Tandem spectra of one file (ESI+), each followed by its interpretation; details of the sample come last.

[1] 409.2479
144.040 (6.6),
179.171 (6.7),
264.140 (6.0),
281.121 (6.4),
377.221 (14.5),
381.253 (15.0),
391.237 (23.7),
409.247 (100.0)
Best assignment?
Tentative composition C25H33N2O3+. Retention 3570 s.
Fragment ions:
- 409.247 precursor
- 391.237 C25H31N2O2+ loss of H2O
- 381.253 C24H33N2O2+ loss of CO
- 377.221 C24H29N2O2+ loss of CH4O

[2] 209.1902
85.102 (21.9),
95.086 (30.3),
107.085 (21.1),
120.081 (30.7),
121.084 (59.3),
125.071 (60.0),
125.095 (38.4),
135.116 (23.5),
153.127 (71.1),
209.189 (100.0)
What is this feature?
Losses from the precursor: C4H8 to 153.127. Fragments with one fitting formula: 135.116 C10H15+, 107.085 C8H11+, 95.086 C7H11+, 85.102 C6H13+. No formula scored well. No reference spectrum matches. Retention 3591 s.

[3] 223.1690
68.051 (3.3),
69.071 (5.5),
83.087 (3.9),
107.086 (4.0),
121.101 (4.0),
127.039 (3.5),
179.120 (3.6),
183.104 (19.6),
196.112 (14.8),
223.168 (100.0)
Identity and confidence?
The ion is C14H23O2+. This scan alone may not settle the call. Retention 3594 s.

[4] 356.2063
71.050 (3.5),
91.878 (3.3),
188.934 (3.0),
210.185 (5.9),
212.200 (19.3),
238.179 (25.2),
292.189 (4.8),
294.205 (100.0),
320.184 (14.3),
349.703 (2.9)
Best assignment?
Likely formula C18H29NO6 ([M+H]+, ion C18H30NO6+). Retention 3602 s.
Fragment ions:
- 320.184 C18H26NO4+ loss of 2 H2O
- 294.205 C17H28NO3+ loss of CH2O3
- 292.189 C17H26NO3+ loss of CH2O2 + H2O
- 238.179 C14H24NO2+
- 212.200 C13H26NO+
- 210.185 C13H24NO+

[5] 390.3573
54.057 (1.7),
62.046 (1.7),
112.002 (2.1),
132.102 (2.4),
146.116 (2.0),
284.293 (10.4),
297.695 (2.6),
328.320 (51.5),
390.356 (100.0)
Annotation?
Tentative composition C22H48NO4+. Retention 3617 s.
Fragment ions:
- 390.356 precursor
- 328.320 C20H42NO2+ loss of C2H6O2
- 284.293 C18H38NO+
- 132.102 C6H14NO2+
Structure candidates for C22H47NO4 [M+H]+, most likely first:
- CCCCCCCCCCCCCCN(CCOCCO)CCOCCO, p=26%
- other, p=74%

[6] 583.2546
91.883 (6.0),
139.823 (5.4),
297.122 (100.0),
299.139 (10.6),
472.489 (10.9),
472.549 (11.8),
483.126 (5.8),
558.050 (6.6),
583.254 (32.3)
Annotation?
Tentative composition C33H35N4O6+. Retention 3620 s.
Fragment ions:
- 583.254 precursor
- 483.126 C26H19N4O6+
- 299.139 C17H19N2O3+
- 297.122 C17H17N2O3+
Structure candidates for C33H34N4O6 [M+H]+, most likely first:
- C=CC1=C(C)C(=O)NC1=Cc1[nH]c(Cc2[nH]c3c(c2CCC(=O)O)C(C)C2=C(C=C)C(=O)NC2=C3)c(CCC(=O)O)c1C, p=7%
- C=CC1=NC(=Cc2[nH]c(C=c3[nH]c(=CC4=NCC(C)=C4C=O)c(C)c3CCC(=O)O)c(CCC(=O)O)c2C)C(C)=C1C=O, p=5%
- COc1cn2c(c(Cc3c4n(cc(OC)c3=O)-c3c(ccnc3CC(C)C)C4O)c1=O)C(=O)c1ccnc(CC(C)C)c1-2 (in silico), p=4%
- other, p=84%

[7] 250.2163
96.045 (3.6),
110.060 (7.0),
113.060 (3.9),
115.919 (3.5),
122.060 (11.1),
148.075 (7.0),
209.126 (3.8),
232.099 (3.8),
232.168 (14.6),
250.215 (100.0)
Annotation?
Tentative composition C16H28NO+. This scan alone may not settle the call. Retention 3626 s.

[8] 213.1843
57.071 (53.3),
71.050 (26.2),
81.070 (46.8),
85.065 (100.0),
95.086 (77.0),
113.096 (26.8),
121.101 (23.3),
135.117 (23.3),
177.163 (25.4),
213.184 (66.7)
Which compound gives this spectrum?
Losses from the precursor: 2 H2O to 177.163. Fragments with one fitting formula: 95.086 C7H11+, 85.065 C5H9O+, 81.070 C6H9+, 71.050 C4H7O+, 57.071 C4H9+. No formula scored well. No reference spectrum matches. Retention 3632 s.

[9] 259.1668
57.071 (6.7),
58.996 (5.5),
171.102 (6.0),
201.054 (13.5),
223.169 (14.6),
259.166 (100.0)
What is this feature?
Tentative composition C15H24NaO2+. Retention 3641 s.

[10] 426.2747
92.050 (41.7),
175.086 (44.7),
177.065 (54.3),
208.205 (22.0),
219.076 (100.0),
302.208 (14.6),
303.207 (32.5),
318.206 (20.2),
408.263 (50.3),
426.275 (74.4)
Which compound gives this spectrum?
Losses from the precursor: H2O to 408.263. Ranked ion formulas (unconfirmed): C25H36N3O3+ (84% of fragment height). If right, neutral C25H35N3O3, [M+H]+. Under C25H36N3O3+: assigned ions: 408.263 C25H34N3O2+, 318.206 C19H28NO3+, 303.207 C18H27N2O2+, 219.076 C11H11N2O3+, 208.205 C14H26N+, 177.065 C9H9N2O2+, 175.086 C10H11N2O+, 92.050 C6H6N+. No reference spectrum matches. Retention 3651 s.

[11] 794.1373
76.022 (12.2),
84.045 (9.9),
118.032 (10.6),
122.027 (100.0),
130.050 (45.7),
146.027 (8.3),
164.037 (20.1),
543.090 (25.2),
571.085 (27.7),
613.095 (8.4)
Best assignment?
Likely formula C37H31NO17S ([M+H]+, ion C37H32NO17S+). Retention 3655 s.
Fragment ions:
- 543.090 C29H19O11+
- 164.037 C5H10NO3S+
- 146.027 C5H8NO2S+
- 130.050 C5H8NO3+
- 122.027 C3H8NO2S+
- 118.032 C4H8NOS+
- 84.045 C4H6NO+
- 76.022 C2H6NS+

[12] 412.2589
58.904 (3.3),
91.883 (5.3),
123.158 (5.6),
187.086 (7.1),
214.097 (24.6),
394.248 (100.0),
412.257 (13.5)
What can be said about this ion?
Losses from the precursor: H2O to 394.248. Ranked ion formulas (unconfirmed): C24H34N3O3+ (73% of fragment height). If right, neutral C24H33N3O3, [M+H]+. Under C24H34N3O3+: fragments: 394.248 C24H32N3O2+, 214.097 C12H12N3O+, 187.086 C11H11N2O+. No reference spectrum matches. Retention 3659 s.

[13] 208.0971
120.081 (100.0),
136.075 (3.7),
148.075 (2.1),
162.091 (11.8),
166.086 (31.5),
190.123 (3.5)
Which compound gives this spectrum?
Tentatively N-acetylphenylalanine, CC(=O)NC(Cc1ccccc1)C(=O)O (C11H13NO3, [M+H]+). Retention 3671 s.
Fragment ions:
- 166.086 C9H12NO2+ loss of C2H2O
- 162.091 C10H12NO+ loss of CH2O2
- 120.081 C8H10N+ loss of C3H4O3
Structure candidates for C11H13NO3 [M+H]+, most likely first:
- N-acetylphenylalanine, CC(=O)NC(Cc1ccccc1)C(=O)O, p=61%
- other, p=39%

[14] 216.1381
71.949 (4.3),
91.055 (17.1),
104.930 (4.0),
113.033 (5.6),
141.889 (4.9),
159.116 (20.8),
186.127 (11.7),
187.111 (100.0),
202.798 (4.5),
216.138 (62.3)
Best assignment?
Likely formula C14H17NO ([M+H]+, ion C14H18NO+). Retention 3671 s.
Fragment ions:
- 216.138 precursor
- 187.111 C13H15O+ loss of CH3N
- 186.127 C13H16N+ loss of CH2O
- 159.116 C12H15+ loss of C2H3NO
- 91.055 C7H7+

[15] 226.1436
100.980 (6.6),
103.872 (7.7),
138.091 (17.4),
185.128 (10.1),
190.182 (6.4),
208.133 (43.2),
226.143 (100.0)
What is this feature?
Tentative composition C12H20NO3+. The call may need more than this one scan. Retention 3675 s.
Fragment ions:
- 226.143 precursor
- 208.133 C12H18NO2+ loss of H2O
- 138.091 C8H12NO+ loss of C4H8O2

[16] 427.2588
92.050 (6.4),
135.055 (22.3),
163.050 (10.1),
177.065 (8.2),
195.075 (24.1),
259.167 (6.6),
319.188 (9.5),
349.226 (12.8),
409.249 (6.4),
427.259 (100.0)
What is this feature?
Likely formula C25H34N2O4 ([M+H]+, ion C25H35N2O4+). Retention 3700 s.
Fragment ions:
- 427.259 precursor
- 409.249 C25H33N2O3+ loss of H2O
- 349.226 C23H29N2O+ loss of C2H6O3
- 319.188 C19H27O4+
- 195.075 C9H11N2O3+
- 177.065 C9H9N2O2+
- 163.050 C8H7N2O2+
- 135.055 C7H7N2O+
- 92.050 C6H6N+

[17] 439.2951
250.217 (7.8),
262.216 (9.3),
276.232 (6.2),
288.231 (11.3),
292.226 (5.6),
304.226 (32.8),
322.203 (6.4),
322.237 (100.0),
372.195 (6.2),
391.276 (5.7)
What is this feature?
Tentative composition C27H39N2O3+. Retention 3702 s.
Fragment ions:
- 391.276 C26H35N2O+ loss of CH4O2
- 322.237 C19H32NO3+
- 304.226 C19H30NO2+
- 292.226 C18H30NO2+
- 288.231 C19H30NO+
- 276.232 C18H30NO+
- 262.216 C17H28NO+
- 250.217 C16H28NO+

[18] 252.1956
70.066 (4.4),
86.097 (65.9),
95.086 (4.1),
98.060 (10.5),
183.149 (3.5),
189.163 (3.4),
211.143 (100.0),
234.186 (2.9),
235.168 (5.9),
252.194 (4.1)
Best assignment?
The ion is C15H26NO2+. Much of the strong signal is not assigned to this ion. Retention 3704 s.

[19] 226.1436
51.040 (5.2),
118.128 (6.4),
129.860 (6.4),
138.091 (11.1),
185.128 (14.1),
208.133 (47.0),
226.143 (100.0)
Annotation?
Tentative composition C12H20NO3+. The call may need more than this one scan. Retention 3726 s.
Fragment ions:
- 226.143 precursor
- 208.133 C12H18NO2+ loss of H2O
- 138.091 C8H12NO+ loss of C4H8O2

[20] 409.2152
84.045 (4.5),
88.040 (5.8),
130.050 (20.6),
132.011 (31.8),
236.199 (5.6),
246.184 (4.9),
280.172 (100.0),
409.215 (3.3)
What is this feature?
Tentative composition C21H33N2O4S+. Retention 3730 s.
Fragment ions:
- 409.215 precursor
- 280.172 C16H26NOS+
- 246.184 C16H24NO+
- 236.199 C15H26NO+
- 132.011 C4H6NO2S+
- 130.050 C5H8NO3+
- 88.040 C3H6NO2+
- 84.045 C4H6NO+

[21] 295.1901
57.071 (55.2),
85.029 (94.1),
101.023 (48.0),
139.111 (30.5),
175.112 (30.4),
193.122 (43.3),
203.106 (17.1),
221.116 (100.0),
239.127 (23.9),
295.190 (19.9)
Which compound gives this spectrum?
Likely formula C17H26O4 ([M+H]+, ion C17H27O4+). Retention 3756 s.
Fragment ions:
- 295.190 precursor
- 239.127 C13H19O4+ loss of C4H8
- 221.116 C13H17O3+ loss of C4H10O
- 193.122 C12H17O2+
- 175.112 C12H15O+
- 139.111 C9H15O+
- 101.023 C4H5O3+
- 85.029 C4H5O2+
- 57.071 C4H9+

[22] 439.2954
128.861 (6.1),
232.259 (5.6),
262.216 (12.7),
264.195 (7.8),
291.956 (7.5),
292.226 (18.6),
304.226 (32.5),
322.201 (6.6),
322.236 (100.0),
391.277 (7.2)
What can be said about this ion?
Tentative composition C27H39N2O3+. Retention 3758 s.
Fragment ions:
- 322.236 C19H32NO3+
- 304.226 C19H30NO2+
- 292.226 C18H30NO2+
- 264.195 C16H26NO2+
- 262.216 C17H28NO+

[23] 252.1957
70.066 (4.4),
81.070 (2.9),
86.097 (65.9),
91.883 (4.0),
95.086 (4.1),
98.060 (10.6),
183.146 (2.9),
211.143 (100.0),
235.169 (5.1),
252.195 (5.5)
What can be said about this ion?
The ion is C15H26NO2+. Much of the strong signal is not assigned to this ion. Retention 3761 s.

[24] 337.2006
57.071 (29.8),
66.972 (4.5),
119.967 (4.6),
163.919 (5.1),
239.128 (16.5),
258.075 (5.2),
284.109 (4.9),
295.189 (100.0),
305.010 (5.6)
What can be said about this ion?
Losses from the precursor: C2H2O to 295.189. Ranked ion formulas (unconfirmed): C19H29O5+ (59% of fragment height). If right, neutral C19H28O5, [M+H]+. Under C19H29O5+: assigned ions: 295.189 C17H27O4+, 239.128 C13H19O4+, 57.071 C4H9+. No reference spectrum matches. Retention 3765 s.

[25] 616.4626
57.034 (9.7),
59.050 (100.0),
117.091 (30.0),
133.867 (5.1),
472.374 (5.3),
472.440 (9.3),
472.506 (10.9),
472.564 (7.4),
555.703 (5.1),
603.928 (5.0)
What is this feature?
[M+NH4]+ of C30H62O11, probably PPG (10), CC(O)COC(C)COC(C)COC(C)COC(C)COC(C)COC(C)COC(C)COC(C)COC(C)CO. Retention 3774 s.
Fragment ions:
- 117.091 C6H13O2+
- 59.050 C3H7O+
- 57.034 C3H5O+
Structure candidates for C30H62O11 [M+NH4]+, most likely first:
- PPG (10), CC(O)COC(C)COC(C)COC(C)COC(C)COC(C)COC(C)COC(C)COC(C)COC(C)CO, p=78%
- CC(O)COC(C)COC(C)COC(C)COC(C)COCC(C)OCC(C)OCC(C)OCC(C)OCC(C)O, p=6%
- other, p=16%

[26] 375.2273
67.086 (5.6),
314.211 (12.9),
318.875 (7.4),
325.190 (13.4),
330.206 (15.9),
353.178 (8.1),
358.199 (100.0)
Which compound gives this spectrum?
Likely formula C21H30N2O4 ([M+H]+, ion C21H31N2O4+). Retention 3779 s.
Fragment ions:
- 358.199 C21H28NO4+ loss of NH3
- 330.206 C20H28NO3+ loss of CH3NO
- 325.190 C20H25N2O2+ loss of CH6O2
- 314.211 C20H28NO2+ loss of CH3NO2

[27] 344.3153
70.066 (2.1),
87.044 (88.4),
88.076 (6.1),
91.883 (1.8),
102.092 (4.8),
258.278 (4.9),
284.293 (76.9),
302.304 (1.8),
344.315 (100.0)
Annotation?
Likely formula C20H41NO3 ([M+H]+, ion C20H42NO3+). Retention 3787 s.
Fragment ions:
- 344.315 precursor
- 284.293 C18H38NO+ loss of C2H4O2
- 258.278 C16H36NO+ loss of C4H6O2
- 102.092 C5H12NO+
- 88.076 C4H10NO+
- 87.044 C4H7O2+
Structure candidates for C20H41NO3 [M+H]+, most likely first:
- CCCCCCCCCCCCCCN(CCO)CCOC(C)=O (in silico), p=19%
- other, p=81%

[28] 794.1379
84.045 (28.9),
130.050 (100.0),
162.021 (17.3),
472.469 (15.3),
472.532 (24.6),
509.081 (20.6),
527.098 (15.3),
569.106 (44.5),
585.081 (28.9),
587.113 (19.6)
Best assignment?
Fragments with one fitting formula: 130.050 C5H8NO3+, 84.045 C4H6NO+. Often a marker: 84.045 (glutamate or glutamine fragment); isomers are possible. No formula scored well. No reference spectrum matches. Retention 3795 s.

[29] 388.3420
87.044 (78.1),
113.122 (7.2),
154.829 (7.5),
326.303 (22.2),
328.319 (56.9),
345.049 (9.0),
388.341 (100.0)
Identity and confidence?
Tentative composition C22H46NO4+. Retention 3812 s.
Fragment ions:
- 388.341 precursor
- 328.319 C20H42NO2+ loss of C2H4O2
- 326.303 C20H40NO2+ loss of C2H6O2
- 87.044 C4H7O2+

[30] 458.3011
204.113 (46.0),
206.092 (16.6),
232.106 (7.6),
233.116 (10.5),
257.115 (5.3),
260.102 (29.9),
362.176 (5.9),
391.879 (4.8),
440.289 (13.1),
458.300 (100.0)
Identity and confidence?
The ion is C26H40N3O4+. This scan alone may not settle the call. Retention 3817 s.
Fragment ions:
- 458.300 precursor
- 440.289 C26H38N3O3+ loss of H2O
- 260.102 C13H14N3O3+
- 233.116 C14H17O3+
- 232.106 C12H14N3O2+
- 206.092 C10H12N3O2+
- 204.113 C11H14N3O+

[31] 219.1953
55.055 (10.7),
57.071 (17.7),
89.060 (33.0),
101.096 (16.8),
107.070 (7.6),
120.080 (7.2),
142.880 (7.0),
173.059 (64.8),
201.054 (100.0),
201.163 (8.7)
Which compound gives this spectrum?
Tentative composition C12H27O3+. Much of the strong signal is not assigned to this ion. Retention 3817 s.

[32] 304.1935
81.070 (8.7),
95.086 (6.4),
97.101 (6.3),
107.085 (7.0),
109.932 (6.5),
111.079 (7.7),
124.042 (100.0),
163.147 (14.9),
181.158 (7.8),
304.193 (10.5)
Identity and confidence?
Tentative composition C15H30NO3S+. Retention 3821 s.
Fragment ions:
- 304.193 precursor
- 181.158 C12H21O+
- 163.147 C12H19+
- 124.042 C3H10NO2S+
- 111.079 C7H11O+
- 107.085 C8H11+
- 97.101 C7H13+
- 95.086 C7H11+
- 81.070 C6H9+

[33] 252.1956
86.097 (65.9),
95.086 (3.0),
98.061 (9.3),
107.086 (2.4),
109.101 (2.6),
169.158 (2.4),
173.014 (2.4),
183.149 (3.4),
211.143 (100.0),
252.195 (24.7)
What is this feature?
The ion is C15H26NO2+. Much of the strong signal is not assigned to this ion. Retention 3828 s.

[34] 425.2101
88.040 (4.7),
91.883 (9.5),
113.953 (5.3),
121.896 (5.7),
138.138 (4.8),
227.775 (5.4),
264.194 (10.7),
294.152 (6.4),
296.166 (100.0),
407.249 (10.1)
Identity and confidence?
Losses from the precursor: C5H7NO3 to 296.166. Ranked ion formulas (unconfirmed): C21H33N2O5S+ (51% of fragment height). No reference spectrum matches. Retention 3848 s.

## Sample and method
Organism or sample type: Streptomyces coelicolor
MS platform: Diones UltiMate 3000
Preparation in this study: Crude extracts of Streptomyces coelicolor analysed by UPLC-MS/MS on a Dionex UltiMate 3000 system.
Title: Streptomyces data August 2019
